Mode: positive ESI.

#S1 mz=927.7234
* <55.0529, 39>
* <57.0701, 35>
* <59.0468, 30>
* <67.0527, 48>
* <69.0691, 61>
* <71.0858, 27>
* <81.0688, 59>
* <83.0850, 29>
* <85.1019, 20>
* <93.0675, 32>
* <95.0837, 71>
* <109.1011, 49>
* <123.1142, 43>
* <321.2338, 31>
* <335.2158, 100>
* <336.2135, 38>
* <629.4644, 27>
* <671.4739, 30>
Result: Tentative composition C55H100NaO9+. Elutes at 206 s.
Peak assignments: 55.0529 = C4H7+; 57.0701 = C4H9+; 69.0691 = C5H9+; 71.0858 = C5H11+; 83.0850 = C6H11+; 85.1019 = C6H13+; 109.1011 = C8H13+; 335.2158 = C18H32NaO4+; 629.4644 = C35H65O9+

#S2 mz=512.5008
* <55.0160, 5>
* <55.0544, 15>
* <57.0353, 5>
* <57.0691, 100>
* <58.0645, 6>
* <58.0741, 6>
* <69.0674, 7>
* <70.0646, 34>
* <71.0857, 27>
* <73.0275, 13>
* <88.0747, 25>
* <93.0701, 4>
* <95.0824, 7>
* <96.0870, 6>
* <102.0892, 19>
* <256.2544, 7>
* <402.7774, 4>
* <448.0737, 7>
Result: Formula candidates: C32H66NO3+ (58% of fragment height). Under C32H66NO3+: main product ions: 88.0747 C4H10NO+, 73.0275 C3H5O2+, 71.0857 C5H11+, 70.0646 C4H8N+, 58.0645 C3H8N+, 57.0691 C4H9+, 55.0544 C4H7+. Elutes at 207 s.

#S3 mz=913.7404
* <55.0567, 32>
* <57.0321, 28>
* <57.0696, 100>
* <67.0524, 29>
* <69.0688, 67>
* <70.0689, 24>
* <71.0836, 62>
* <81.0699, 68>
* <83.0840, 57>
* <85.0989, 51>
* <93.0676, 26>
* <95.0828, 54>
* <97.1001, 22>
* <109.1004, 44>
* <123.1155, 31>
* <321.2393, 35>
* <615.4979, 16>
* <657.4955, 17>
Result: Tentative composition C55H102NaO8+. Elutes at 207 s.
Peak assignments: 57.0321 = C3H5O+; 57.0696 = C4H9+; 69.0688 = C5H9+; 81.0699 = C6H9+; 83.0840 = C6H11+; 97.1001 = C7H13+; 109.1004 = C8H13+

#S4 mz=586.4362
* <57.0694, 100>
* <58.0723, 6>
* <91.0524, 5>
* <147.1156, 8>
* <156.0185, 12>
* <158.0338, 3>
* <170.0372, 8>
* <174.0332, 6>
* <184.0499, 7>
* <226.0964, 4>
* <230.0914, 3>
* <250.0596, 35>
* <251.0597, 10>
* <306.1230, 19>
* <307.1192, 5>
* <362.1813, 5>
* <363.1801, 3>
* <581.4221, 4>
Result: Tentative composition C36H61NO3P+. Elutes at 208 s.
Peak assignments: 57.0694 = C4H9+; 91.0524 = C7H7+; 147.1156 = C11H15+; 250.0596 = C12H13NO3P+; 306.1230 = C16H21NO3P+

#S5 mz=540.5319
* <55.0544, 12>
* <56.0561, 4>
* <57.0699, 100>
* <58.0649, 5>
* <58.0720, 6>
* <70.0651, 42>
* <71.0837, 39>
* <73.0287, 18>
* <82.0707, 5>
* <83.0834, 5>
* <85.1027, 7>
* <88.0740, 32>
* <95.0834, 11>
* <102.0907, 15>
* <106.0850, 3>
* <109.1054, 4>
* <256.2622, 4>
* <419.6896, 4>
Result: Formula candidates: C34H70NO3+ (67% of fragment height). If right, neutral C34H69NO3, [M+H]+. Under C34H70NO3+: main product ions: 102.0907 C5H12NO+, 88.0740 C4H10NO+, 73.0287 C3H5O2+, 71.0837 C5H11+, 70.0651 C4H8N+, 58.0649 C3H8N+, 57.0699 C4H9+, 55.0544 C4H7+. Elutes at 209 s.

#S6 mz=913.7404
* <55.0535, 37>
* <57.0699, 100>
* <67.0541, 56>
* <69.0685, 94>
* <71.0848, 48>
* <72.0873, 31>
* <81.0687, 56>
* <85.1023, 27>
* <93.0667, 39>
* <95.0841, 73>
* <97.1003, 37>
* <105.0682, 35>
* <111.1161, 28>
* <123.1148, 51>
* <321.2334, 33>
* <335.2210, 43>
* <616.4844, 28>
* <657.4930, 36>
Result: Tentative composition C55H102NaO8+. Elutes at 211 s.
Peak assignments: 55.0535 = C4H7+; 57.0699 = C4H9+; 67.0541 = C5H7+; 69.0685 = C5H9+; 71.0848 = C5H11+; 85.1023 = C6H13+; 97.1003 = C7H13+; 111.1161 = C8H15+

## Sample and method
Organism: Antarctic bacteria
Acquired on: Agilent QTOF
Treatment: lipopolysaccharide (LPS)
Medium: IMA
Dataset: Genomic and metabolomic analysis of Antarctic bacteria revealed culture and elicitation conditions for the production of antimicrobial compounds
Keywords: Metabolome, Antarctic, Bacteria
